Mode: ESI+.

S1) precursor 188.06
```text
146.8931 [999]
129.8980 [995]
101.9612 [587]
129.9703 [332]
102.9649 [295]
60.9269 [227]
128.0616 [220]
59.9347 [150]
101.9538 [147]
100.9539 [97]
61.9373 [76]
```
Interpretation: Likely inorganic or metal-containing ion. Confidence 0.80. RT = 856 s

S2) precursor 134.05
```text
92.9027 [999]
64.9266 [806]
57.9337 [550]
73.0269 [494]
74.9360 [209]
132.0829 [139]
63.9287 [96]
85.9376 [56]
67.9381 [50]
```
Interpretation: Likely inorganic or metal-containing ion. Confidence 0.80. RT = 856 s

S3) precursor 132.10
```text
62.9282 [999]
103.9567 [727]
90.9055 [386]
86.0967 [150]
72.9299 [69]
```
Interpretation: Not annotated. RT = 857 s

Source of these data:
Organism or sample type: Mus musculus
Acquired on: ABI Sciex 5600 TripleTOF
Sample: genotype: wild type; treatment: PCB126; material: serum; chromatography: Reversed phase; ACQUITY UPLC BEH C18 (100 x 2.1mm,1.7um)
Dataset: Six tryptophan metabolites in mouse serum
